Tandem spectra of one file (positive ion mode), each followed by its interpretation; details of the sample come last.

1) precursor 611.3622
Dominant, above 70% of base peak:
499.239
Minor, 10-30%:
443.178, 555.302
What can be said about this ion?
Best ion formula, uncertain: C40H52O3P+. Class: Benzene and substituted derivatives. (p = 0.66). Observed at 3004 s.
Structure candidates for C40H51O3P [M+H]+, most likely first: CC(C)(C)c1ccc(OP(Oc2ccc(-c3ccccc3)cc2)Oc2ccc(C(C)(C)C)cc2C(C)(C)C)c(C(C)(C)C)c1 (in silico) (0.10); not listed (0.90)
Peak formulas, by exact mass: m/z 443.178 C28H28O3P+; m/z 499.239 C32H36O3P+; m/z 555.302 C36H44O3P+

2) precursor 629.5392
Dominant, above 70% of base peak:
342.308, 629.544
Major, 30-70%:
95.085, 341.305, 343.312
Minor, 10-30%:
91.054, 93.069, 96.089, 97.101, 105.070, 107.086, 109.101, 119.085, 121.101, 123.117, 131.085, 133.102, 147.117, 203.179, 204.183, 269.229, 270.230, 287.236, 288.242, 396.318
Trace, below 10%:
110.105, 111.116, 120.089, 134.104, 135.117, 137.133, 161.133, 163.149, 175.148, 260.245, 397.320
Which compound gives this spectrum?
Fragments with one fitting formula: 163.149 C12H19+, 147.117 C11H15+, 135.117 C10H15+, 133.102 C10H13+, 131.085 C10H11+, 123.117 C9H15+, 121.101 C9H13+, 119.085 C9H11+, 111.116 C8H15+, 109.101 C8H13+, 107.086 C8H11+, 105.070 C8H9+, 97.101 C7H13+, 95.085 C7H11+, 93.069 C7H9+, 91.054 C7H7+. Commonly read as 91.054 (benzyl or tropylium), though other structures fit. Observed at 3009 s.

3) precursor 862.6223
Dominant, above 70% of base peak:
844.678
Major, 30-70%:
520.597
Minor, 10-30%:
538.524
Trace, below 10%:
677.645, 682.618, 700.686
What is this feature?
Ion formula C46H88NO13+; adduct and structure open. A better scan would help confirm this. Some main peaks are unassigned, so the spectrum may be mixed. Observed at 3046 s.

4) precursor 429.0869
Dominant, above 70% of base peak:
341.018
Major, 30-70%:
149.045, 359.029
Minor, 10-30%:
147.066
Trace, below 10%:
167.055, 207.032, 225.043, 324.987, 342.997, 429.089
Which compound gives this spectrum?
Reads as siloxane background ion. (p = 0.95). Observed at 3035 s.

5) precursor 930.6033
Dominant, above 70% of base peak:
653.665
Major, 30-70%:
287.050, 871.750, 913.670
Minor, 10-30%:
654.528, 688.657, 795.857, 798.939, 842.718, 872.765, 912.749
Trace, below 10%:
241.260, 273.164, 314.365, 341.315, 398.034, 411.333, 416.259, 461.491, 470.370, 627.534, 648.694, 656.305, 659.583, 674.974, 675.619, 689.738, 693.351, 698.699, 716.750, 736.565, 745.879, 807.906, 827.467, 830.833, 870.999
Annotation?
Best ion formula, uncertain: C49H89NO13P+. Observed at 3041 s.

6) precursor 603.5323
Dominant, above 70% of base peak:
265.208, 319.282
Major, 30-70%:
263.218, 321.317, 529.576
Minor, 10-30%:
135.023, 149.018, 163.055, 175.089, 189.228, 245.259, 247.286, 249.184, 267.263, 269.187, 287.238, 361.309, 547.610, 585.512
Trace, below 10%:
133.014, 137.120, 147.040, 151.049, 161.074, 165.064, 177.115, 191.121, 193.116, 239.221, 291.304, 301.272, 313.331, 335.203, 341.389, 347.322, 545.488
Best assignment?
Best ion formula, uncertain: C39H71O4+. Observed at 3018 s.

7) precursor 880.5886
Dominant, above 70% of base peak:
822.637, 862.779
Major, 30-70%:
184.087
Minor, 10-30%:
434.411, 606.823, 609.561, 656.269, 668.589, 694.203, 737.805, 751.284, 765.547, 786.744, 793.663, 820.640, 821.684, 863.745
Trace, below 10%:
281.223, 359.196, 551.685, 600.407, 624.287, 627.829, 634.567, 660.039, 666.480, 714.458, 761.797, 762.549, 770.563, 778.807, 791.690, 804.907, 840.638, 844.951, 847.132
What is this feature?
Best ion formula, uncertain: C45H87NO13P+. A better scan would help confirm this. Some main peaks are unassigned, so the spectrum may be mixed. Observed at 3020 s.

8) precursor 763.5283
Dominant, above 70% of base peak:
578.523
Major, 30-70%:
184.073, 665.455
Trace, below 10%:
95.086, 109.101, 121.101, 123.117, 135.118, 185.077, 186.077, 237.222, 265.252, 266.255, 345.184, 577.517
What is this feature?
Best ion formula, uncertain: C40H77NO10P+. What was isolated is the M+1 isotope of that ion. Observed at 3052 s.

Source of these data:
Sample origin: Homo sapiens
MS platform: LTQ Orbitrap Velos
Preparation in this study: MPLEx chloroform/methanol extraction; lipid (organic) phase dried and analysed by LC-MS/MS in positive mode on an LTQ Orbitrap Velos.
Sample metadata: treatment: mock infection; material: Calu-3 2B4 cells; method: lipidomics, positive mode; time: 24 hours
Dataset: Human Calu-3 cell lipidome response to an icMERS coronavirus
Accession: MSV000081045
